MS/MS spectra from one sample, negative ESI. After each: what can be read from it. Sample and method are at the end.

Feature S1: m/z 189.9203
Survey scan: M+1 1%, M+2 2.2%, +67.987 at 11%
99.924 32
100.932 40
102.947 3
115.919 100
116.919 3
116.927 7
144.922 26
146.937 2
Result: Reads as inorganic or metal-containing ion. Eluted at 361 s. CE 21.5.

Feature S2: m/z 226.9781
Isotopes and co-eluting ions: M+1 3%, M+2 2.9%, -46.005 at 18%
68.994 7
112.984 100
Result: Reads as inorganic or metal-containing ion. Eluted at 361 s. CE 21.5.

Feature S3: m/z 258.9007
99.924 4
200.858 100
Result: Reads as inorganic or metal-containing ion. This scan alone may not settle the call. Eluted at 362 s. CE 21.5.

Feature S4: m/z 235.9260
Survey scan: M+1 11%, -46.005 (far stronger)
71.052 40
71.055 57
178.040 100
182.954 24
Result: Reads as inorganic or metal-containing ion. This scan alone may not settle the call. Eluted at 362 s. CE 21.5.

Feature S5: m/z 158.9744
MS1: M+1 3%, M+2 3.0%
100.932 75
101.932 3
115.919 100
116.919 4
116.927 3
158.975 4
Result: Reads as inorganic or metal-containing ion. Eluted at 362 s. CE 21.5.

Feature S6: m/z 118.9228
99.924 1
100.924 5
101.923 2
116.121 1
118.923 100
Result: Reads as inorganic or metal-containing ion. Eluted at 363 s. CE 21.5.

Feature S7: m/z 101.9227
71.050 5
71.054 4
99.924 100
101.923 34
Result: Reads as inorganic or metal-containing ion. This scan alone may not settle the call. The spectrum may be mixed. Eluted at 364 s. CE 21.5.

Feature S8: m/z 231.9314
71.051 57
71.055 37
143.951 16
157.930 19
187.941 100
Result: Reads as inorganic or metal-containing ion. This scan alone may not settle the call. Eluted at 364 s. CE 21.5.

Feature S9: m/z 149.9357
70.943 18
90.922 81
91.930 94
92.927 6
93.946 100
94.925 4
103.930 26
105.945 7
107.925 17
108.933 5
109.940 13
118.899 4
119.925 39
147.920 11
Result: Reads as inorganic or metal-containing ion. Eluted at 365 s. CE 21.5.

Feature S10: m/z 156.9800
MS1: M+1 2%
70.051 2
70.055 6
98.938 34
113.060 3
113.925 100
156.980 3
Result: Reads as inorganic or metal-containing ion. Eluted at 365 s. CE 21.5.

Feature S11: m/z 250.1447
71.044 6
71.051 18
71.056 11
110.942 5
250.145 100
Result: Reads as inorganic or metal-containing ion. This scan alone may not settle the call. Eluted at 365 s. CE 21.5.

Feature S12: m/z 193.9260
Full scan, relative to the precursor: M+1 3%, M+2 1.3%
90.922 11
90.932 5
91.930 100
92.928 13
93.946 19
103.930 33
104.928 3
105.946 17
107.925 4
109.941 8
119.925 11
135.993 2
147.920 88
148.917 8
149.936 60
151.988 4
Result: Reads as inorganic or metal-containing ion. Eluted at 365 s. CE 21.5.

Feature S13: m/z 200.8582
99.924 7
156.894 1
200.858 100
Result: Reads as inorganic or metal-containing ion. This scan alone may not settle the call. Eluted at 366 s. CE 21.5.

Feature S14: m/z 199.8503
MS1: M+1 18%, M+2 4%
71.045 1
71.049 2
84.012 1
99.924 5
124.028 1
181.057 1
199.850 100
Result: Reads as inorganic or metal-containing ion. This scan alone may not settle the call. Eluted at 366 s. CE 21.5.

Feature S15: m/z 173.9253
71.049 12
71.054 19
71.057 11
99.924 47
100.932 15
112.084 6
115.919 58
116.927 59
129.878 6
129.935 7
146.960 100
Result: Reads as inorganic or metal-containing ion. Eluted at 367 s. CE 21.5.

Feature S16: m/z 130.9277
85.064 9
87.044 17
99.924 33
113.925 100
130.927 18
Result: Reads as inorganic or metal-containing ion. Eluted at 367 s. CE 21.5.

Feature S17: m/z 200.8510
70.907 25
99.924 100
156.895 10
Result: Reads as inorganic or metal-containing ion. This scan alone may not settle the call. The spectrum may be mixed. Eluted at 368 s. CE 21.5.

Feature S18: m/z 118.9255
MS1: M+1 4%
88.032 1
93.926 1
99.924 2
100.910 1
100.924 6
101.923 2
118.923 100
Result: Reads as inorganic or metal-containing ion. Eluted at 368 s. CE 21.5.

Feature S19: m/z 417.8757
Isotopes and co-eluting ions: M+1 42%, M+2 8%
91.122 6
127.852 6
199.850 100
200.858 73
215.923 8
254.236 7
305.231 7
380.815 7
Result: Reads as inorganic or metal-containing ion. Eluted at 368 s. CE 21.5.

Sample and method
Organism: Solanum lycopersicum
Instrument: Thermo Q Exactive Plus Orbitrap
Material: roots
Strain: Moneymaker
Method: C30 reversed phase, negative mode
Extract: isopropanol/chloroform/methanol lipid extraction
Treatment: control (no waterlogging)
This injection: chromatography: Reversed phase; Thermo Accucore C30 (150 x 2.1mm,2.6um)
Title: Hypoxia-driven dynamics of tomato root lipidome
